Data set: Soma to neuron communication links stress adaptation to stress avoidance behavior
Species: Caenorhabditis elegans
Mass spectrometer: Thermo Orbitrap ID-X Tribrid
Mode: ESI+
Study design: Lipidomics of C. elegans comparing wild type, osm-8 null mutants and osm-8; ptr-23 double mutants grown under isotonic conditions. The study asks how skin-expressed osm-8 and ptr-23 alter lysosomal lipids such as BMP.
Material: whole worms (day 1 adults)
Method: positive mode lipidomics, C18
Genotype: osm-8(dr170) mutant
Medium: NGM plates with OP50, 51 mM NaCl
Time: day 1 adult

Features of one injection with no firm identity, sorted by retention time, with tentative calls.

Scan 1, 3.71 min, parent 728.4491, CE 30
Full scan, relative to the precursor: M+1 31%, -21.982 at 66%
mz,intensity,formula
86.0966,5,C5H12N+
102.0906,2,
119.0855,3,
146.9069,2,
184.0732,100,C5H15NO4P+
728.4501,6,C38H67NO10P+ (precursor)
Interpretation: Ion C38H67NO10P+, likely [M+H]+ of C38H66NO10P; structure open.

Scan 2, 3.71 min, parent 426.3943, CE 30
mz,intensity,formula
88.1121,100,C5H14N+
96.1087,35,
107.0464,41,
109.1009,67,C8H13+
123.1171,49,C9H15+
192.8145,35,
202.1091,42,
216.1229,45,
Interpretation: Ion formula probably C26H52NO3+. This scan alone may not settle the call. The spectrum may be mixed.

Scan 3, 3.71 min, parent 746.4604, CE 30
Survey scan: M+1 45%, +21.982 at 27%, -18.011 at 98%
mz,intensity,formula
86.0965,3,
89.0601,5,
123.1165,2,
133.0850,4,
184.0519,3,
184.0733,100,C5H15NO4P+
185.0770,6,
300.1000,2,
395.3149,2,
448.2471,2,
658.5312,2,
746.4673,6,C38H69NO11P+ (precursor)
Interpretation: Ion formula probably C38H69NO11P+. Another ion of the same compound would help confirm this.

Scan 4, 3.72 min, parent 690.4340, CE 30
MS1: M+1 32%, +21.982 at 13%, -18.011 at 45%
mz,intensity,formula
86.0963,3,
104.1067,1,
124.9996,1,
184.0732,100,C5H15NO4P+
185.0768,2,
690.4311,5,C35H65NO10P+ (precursor)
Interpretation: Tentatively the lipid PS 29:2 (C35H64NO10P, [M+H]+).

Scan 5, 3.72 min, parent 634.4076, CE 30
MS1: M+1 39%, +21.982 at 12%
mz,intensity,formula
86.0961,2,
104.1067,1,
124.9998,1,
184.0732,100,C5H15NO4P+
185.0773,1,
634.4074,4,C32H61NO9P+ (precursor)
Interpretation: Tentatively the lipid PC 24:2;O (C32H60NO9P, [M+H]+).

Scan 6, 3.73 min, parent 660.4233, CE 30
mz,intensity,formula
86.0961,3,
89.0595,2,
133.0856,2,
176.9415,1,
184.0732,100,C5H15NO4P+
185.0768,2,
354.4006,1,
519.3748,2,
598.3455,2,
660.4182,6,C34H63NO9P+ (precursor)
Interpretation: Tentatively the lipid PS 28:1 (C34H64NO10P, [M+H-H2O]+). This scan alone may not settle the call. The spectrum may be mixed.

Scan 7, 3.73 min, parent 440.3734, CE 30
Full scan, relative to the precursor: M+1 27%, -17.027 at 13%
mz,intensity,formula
67.9369,26,
69.0697,23,C5H9+
80.9035,24,
81.0696,26,C6H9+
88.1118,46,C5H14N+
95.0855,55,C7H11+
97.1014,45,C7H13+
102.1278,47,C6H16N+
109.1009,46,C8H13+
150.8264,27,
159.0656,93,C7H11O4+
160.0679,46,
181.8304,24,
382.3037,100,
Interpretation: Ion formula probably C26H50NO4+. This scan alone may not settle the call.

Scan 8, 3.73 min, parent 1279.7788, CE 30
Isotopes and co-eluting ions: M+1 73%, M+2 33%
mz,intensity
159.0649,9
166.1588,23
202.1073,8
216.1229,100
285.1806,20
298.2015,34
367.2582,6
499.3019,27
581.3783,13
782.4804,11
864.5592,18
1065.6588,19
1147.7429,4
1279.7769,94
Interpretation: Small ions: 166.1588 C11H20N+, 159.0649 C7H11O4+. No formula scored well. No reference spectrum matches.

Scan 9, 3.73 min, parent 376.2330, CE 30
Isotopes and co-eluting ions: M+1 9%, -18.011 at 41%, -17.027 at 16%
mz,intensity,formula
66.9517,73,
88.1122,100,C5H14N+
95.0851,67,C7H11+
97.0647,84,C6H9O+
99.0441,88,C5H7O2+
294.2988,68,
Interpretation: Ion formula probably C18H34NO7+. This scan alone may not settle the call.

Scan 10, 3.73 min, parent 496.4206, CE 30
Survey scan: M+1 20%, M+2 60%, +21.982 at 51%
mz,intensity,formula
59.0605,21,
88.1117,31,
89.0595,100,
133.0857,72,
261.1444,14,
281.1065,17,
283.1756,38,C12H27O7+
343.7162,14,
Interpretation: Ion formula probably C26H58NO7+.

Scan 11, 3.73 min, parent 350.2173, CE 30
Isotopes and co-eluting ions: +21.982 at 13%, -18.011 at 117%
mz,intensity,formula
83.0486,91,C5H7O+
89.0598,96,C4H9O2+
151.0961,100,C6H15O4+
184.9997,88,
Interpretation: Ion formula probably C16H32NO7+.

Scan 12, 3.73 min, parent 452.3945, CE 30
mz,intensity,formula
89.0596,95,
102.1275,68,
133.0862,85,
239.1493,100,C10H23O6+
Interpretation: Ion formula probably C24H54NO6+. The spectrum may be mixed.

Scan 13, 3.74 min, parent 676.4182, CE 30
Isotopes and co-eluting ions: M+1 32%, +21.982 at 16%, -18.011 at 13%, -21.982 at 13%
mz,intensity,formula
86.0965,3,
119.0855,2,
124.9991,1,
184.0733,100,C5H15NO4P+
185.0775,3,
Interpretation: Probably PC 26:3;O2, C34H62NO10P, as [M+H]+.

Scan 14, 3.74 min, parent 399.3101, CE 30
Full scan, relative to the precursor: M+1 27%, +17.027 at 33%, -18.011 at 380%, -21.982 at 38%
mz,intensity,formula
69.0698,27,C5H9+
83.0853,21,C6H11+
95.0851,29,C7H11+
97.1009,24,C7H13+
109.1010,34,C8H13+
111.1169,27,C8H15+
116.0766,16,
117.0545,100,C5H9O3+
121.1012,33,C9H13+
265.2532,34,C18H33O+
339.2890,58,C21H39O3+
381.2993,37,C23H41O4+
399.3080,91,C23H43O5+ (precursor)
Interpretation: Ion formula probably C23H43O5+.

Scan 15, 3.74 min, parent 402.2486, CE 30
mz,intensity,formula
88.1121,100,C5H14N+
102.1278,54,C6H16N+
109.1012,59,C8H13+
283.2654,50,
Interpretation: Ion formula probably C20H36NO7+. This scan alone may not settle the call. The spectrum may be mixed.

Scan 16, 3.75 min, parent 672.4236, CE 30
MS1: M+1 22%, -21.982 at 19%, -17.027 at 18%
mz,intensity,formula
86.0965,3,
89.0596,2,
123.1165,1,
125.0001,1,
133.0858,3,
184.0732,100,C5H15NO4P+
489.3261,1,
672.4241,3,C35H63NO9P+ (precursor)
Interpretation: Ion C35H63NO9P+, likely [M+H]+ of C35H62NO9P; structure open.

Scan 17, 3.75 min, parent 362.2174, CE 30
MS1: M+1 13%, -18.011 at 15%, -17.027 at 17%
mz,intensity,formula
51.0083,38,H3O3+
54.9194,38,
97.0647,81,C6H9O+
99.0440,100,C5H7O2+
298.2982,41,
Interpretation: Ion formula probably C17H32NO7+. This scan alone may not settle the call.
Ranked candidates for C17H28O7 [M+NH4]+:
- [6-oxo-6-(2-prop-2-enoyloxyethoxy)hexyl] 6-hydroxyhexanoate, C=CC(=O)OCCOC(=O)CCCCCOC(=O)CCCCCO, p=0.28
- other, p=0.72

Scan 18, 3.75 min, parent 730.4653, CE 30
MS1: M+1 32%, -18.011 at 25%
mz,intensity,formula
86.0969,3,
124.9996,1,
184.0732,100,C5H15NO4P+
185.0762,2,
587.4058,1,
730.4563,2,C38H69NO10P+ (precursor)
Interpretation: Ion C38H69NO10P+, likely [M+H]+ of C38H68NO10P; structure open.

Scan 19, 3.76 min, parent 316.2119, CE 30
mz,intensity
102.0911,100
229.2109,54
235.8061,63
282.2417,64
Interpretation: Ion formula probably C16H30NO5+. The spectrum may be mixed.

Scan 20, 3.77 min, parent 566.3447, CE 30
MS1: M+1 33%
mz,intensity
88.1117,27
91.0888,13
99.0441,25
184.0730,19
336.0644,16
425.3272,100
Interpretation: Small ions: 99.0441 C5H7O2+, 88.1117 C5H14N+. Formula candidates: C32H49NNaO6+ (score 0.09, explains 76%). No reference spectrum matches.

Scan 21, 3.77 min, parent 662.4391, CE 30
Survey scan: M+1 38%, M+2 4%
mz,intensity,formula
86.0964,2,
184.0732,100,C5H15NO4P+
185.0770,1,
662.4360,3,C34H65NO9P+ (precursor)
Interpretation: Probably PS O-28:2, C34H64NO9P, as [M+H]+.

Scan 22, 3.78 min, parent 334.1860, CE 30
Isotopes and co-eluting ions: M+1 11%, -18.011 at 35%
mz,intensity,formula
59.0493,41,C3H7O+
69.8815,30,
73.9365,34,
97.0648,100,C6H9O+
101.0599,53,C5H9O2+
113.0600,56,C6H9O2+
131.0707,32,C6H11O3+
159.1694,34,
167.8037,34,
184.0690,32,
Interpretation: Ion C15H28NO7+, likely [M+NH4]+ of C15H24O7; structure open. This scan alone may not settle the call.

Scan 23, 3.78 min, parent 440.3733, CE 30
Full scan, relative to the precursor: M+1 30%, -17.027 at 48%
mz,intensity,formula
67.0545,31,C5H7+
81.0699,34,C6H9+
85.0280,49,C4H5O2+
88.1117,36,C5H14N+
95.0856,45,C7H11+
97.1010,28,C7H13+
102.1277,32,C6H16N+
109.1013,54,C8H13+
135.1164,30,C10H15+
159.0657,100,C7H11O4+
265.2527,36,C18H33O+
381.3018,82,
418.0925,29,
440.3744,48,C26H50NO4+ (precursor)
Interpretation: Probably CAR 19:1, C26H50NO4, as [M]+.

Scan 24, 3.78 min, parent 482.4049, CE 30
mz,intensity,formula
59.0606,13,
89.0595,100,
112.0317,10,
121.1008,11,C9H13+
133.0857,72,
155.0103,15,
177.1126,30,
195.1226,11,C8H19O5+
283.1753,44,C12H27O7+
421.2730,18,
422.2961,50,
482.4100,19,C25H56NO7+ (precursor)
Interpretation: [M+NH4]+ of C25H52O7; a weak lead is CCCCCCCCCCCCCOCCOCCOCCOCCOCCOCCO or something close to it. The spectrum may be mixed.
Ranked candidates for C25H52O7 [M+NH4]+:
- CCCCCCCCCCCCCOCCOCCOCCOCCOCCOCCO, p=0.30
- other, p=0.70

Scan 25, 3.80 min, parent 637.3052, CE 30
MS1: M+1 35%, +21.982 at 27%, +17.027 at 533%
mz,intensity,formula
147.1168,3,
184.0732,18,C9H12O4+•
185.0765,3,
186.0793,1,
239.0460,2,
295.1115,1,
337.0235,14,C11H15O8P2+
393.0859,19,C15H23O8P2+
469.1172,7,C21H27O8P2+
525.1801,43,C25H35O8P2+
526.1813,2,
581.2426,100,C29H43O8P2+
582.2457,5,
637.3044,17,C33H51O8P2+ (precursor)
Interpretation: Ion C33H51O8P2+, likely [M+H]+ of C33H50O8P2; structure open. Another ion of the same compound would help confirm this.

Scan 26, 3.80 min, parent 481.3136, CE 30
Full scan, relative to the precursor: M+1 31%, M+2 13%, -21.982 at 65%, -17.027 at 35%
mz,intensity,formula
59.0603,14,
365.2674,8,C22H37O4+
421.2924,49,C23H42NaO5+
481.3132,100,C25H46NaO7+ (precursor)
Interpretation: Ion C25H46NaO7+, likely [M+Na]+ of C25H46O7; structure open. This scan alone may not settle the call.

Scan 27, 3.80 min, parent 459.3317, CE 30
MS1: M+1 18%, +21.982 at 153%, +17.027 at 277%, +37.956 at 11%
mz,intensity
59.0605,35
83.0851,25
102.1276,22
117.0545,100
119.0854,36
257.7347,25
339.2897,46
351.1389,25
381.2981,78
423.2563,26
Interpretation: Ion C25H47O7+, likely [M+H]+ of C25H46O7; structure open.

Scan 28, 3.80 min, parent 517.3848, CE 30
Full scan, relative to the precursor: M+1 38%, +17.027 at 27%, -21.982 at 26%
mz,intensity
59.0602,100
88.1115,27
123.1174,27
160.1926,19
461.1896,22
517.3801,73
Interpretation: Small ions: 88.1115 C5H14N+, 59.0602 C2H7N2+. Formula candidates: C27H53N2O7+ (score 0.09, explains 52%). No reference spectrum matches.

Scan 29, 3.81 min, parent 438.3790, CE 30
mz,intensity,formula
88.1118,88,
89.0596,95,
133.0859,100,
239.1487,81,C10H23O6+
Interpretation: Ion formula probably C23H52NO6+. The spectrum may be mixed.
